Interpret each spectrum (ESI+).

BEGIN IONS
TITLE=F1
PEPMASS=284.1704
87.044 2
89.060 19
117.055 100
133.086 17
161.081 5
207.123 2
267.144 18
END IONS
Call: Mass differences fit NH3 to 267.144. Peaks explained: 267.144 C11H23O7+, 117.055 C5H9O3+, 89.060 C4H9O2+. [M+NH4]+ of C11H22O7; best candidate, uncertain: COC(=O)COCCOCCOCCOCCO. RT = 3.3 min.
Chance of each structure for C11H22O7 [M+NH4]+: COC(=O)COCCOCCOCCOCCO 0.69; none of these 0.31

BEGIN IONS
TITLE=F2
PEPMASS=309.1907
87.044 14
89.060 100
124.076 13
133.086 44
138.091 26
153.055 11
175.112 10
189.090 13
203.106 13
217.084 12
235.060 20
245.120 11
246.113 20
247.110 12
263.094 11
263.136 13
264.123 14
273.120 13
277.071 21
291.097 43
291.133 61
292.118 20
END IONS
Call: Ion formula C14H29O7+; adduct and structure open. This scan alone may not settle the call. RT = 3.3 min

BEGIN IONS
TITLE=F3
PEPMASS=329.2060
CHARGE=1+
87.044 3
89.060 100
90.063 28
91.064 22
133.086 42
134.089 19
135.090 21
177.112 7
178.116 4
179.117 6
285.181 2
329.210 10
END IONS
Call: By mass alone: 89.060 C4H9O2+. No formula scored well. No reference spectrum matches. RT = 3.3 min

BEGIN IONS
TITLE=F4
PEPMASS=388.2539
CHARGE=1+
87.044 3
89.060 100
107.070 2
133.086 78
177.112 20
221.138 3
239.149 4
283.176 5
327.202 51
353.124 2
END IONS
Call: Fragments: 327.202 C14H31O8+, 283.176 C12H27O7+, 177.112 C8H17O4+, 89.060 C4H9O2+. Likely Octaethylene glycol, OCCOCCOCCOCCOCCOCCOCCOCCO (C16H34O9, [M+NH4]+). RT = 3.3 min.
Chance of each structure for C16H34O9 [M+NH4]+: Octaethylene glycol, OCCOCCOCCOCCOCCOCCOCCOCCO 0.88; none of these 0.12

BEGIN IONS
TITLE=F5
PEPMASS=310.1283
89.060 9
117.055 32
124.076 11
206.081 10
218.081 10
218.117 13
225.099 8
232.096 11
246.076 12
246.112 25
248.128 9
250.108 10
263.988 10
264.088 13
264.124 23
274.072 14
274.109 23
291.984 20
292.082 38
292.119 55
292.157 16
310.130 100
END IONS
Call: Mass differences fit C2H4O2 to 250.108, CH2O2 + H2O to 246.112. Peaks explained: 292.119 C15H18NO5+, 264.124 C14H18NO4+, 264.088 C13H14NO5+, 246.112 C14H16NO3+, 218.117 C13H16NO2+, 117.055 C5H9O3+. Likely formula C15H19NO6 ([M+H]+, ion C15H20NO6+). RT = 3.3 min

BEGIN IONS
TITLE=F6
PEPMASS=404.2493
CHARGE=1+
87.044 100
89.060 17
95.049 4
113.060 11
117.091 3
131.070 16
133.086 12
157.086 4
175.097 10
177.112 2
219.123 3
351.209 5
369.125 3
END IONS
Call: Best ion formula, uncertain: C16H38NO10+. Another ion of the same compound would help confirm this. RT = 3.3 min

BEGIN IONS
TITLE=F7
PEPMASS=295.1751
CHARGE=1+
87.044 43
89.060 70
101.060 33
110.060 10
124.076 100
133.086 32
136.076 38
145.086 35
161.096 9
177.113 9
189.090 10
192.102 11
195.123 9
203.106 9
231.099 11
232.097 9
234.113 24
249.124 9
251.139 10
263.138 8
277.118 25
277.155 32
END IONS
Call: By mass alone: 145.086 C7H13O3+, 136.076 C8H10NO+, 124.076 C7H10NO+, 110.060 C6H8NO+, 101.060 C5H9O2+, 89.060 C4H9O2+, 87.044 C4H7O2+. No formula scored well. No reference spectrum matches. RT = 3.4 min

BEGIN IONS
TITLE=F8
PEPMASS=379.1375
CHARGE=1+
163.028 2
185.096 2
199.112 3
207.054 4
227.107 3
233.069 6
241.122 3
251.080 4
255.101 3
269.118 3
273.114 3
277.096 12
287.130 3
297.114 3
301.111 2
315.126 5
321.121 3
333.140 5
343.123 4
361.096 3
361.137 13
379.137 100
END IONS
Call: Best ion formula, uncertain: C19H23O8+. This scan alone may not settle the call. RT = 3.4 min

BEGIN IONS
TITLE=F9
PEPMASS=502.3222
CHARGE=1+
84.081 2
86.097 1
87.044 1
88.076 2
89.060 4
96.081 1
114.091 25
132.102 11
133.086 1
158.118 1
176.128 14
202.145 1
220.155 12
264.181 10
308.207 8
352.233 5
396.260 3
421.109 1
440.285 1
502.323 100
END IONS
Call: Fragment formulas: 176.128 C8H18NO3+, 114.091 C6H12NO+. Best ion formula, uncertain: C22H48NO11+. RT = 3.4 min

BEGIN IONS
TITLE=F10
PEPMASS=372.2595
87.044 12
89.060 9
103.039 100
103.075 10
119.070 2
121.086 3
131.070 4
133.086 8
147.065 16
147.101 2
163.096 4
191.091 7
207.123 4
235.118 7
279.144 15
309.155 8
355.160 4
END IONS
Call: Fragments: 147.065 C6H11O4+, 103.039 C4H7O3+. Likely formula C16H34O8 ([M+NH4]+, ion C16H38NO8+). RT = 3.4 min.
Chance of each structure for C16H34O8 [M+NH4]+: CCOCCOCCOCCOCCOCCOCCOCCO 0.13; none of these 0.87

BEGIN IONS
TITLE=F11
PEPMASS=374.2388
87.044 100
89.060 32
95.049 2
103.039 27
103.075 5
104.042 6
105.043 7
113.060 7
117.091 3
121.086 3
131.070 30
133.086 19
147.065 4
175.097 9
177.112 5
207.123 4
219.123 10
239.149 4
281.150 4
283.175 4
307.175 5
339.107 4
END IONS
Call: Fragments: 175.097 C8H15O4+, 131.070 C6H11O3+, 113.060 C6H9O2+, 103.039 C4H7O3+, 89.060 C4H9O2+, 87.044 C4H7O2+. Best ion formula, uncertain: C15H36NO9+. RT = 3.4 min.
Chance of each structure for C15H32O9 [M+NH4]+: COC(O)COCCOCCOCCOCCOCCOCCO 0.41; none of these 0.59

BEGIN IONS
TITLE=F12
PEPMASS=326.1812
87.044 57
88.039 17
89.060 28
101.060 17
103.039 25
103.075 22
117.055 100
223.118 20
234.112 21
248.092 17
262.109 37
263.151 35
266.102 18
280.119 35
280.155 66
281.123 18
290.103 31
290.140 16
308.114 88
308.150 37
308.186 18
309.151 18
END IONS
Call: Mass differences fit C2H7N to 281.123. Best ion formula, uncertain: C13H28NO8+. This scan alone may not settle the call. RT = 3.5 min

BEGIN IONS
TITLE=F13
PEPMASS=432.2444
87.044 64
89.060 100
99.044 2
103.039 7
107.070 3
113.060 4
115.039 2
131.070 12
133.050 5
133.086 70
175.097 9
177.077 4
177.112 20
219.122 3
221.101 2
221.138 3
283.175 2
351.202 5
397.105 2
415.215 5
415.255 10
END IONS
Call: Assigned ions: 177.112 C8H17O4+, 175.097 C8H15O4+, 131.070 C6H11O3+, 103.039 C4H7O3+, 89.060 C4H9O2+, 87.044 C4H7O2+. Best ion formula, uncertain: C17H38NO11+. RT = 3.5 min.
Chance of each structure for C17H34O11 [M+NH4]+: O=C(O)OCCOCCOCCOCCOCCOCCOCCOCCO 0.07; O=C(O)C(O)COCCOCCOCCOCCOCCOCCOCCO 0.03; none of these 0.90

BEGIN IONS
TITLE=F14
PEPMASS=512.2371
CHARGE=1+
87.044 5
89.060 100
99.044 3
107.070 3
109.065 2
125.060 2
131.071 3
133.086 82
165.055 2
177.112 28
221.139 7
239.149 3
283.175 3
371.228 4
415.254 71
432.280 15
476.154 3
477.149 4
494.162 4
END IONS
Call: Mass differences fit SO3 to 432.280. Fragments: 415.254 C18H39O10+, 221.139 C10H21O5+, 177.112 C8H17O4+, 89.060 C4H9O2+. Likely O=S(=O)(O)OCCOCCOCCOCCOCCOCCOCCOCCOCCO (C18H38O13S, [M+NH4]+). Class: Organic sulfuric acids and derivatives. RT = 3.5 min.
Chance of each structure for C18H38O13S [M+NH4]+: O=S(=O)(O)OCCOCCOCCOCCOCCOCCOCCOCCOCCO 0.71; none of these 0.29

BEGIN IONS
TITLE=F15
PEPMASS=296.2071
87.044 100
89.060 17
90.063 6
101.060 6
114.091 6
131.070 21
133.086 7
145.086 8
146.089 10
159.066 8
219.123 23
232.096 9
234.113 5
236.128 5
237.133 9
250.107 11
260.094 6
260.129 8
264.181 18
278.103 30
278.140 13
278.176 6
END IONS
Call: Mass differences fit CH4O to 264.181. Assigned ions: 264.181 C12H26NO5+, 237.133 C10H21O6+, 219.123 C10H19O5+, 131.070 C6H11O3+, 89.060 C4H9O2+, 87.044 C4H7O2+. Best ion formula, uncertain: C13H30NO6+. RT = 3.5 min

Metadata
Source given for the study: environmental samples
MS platform: Q Exactive
Material: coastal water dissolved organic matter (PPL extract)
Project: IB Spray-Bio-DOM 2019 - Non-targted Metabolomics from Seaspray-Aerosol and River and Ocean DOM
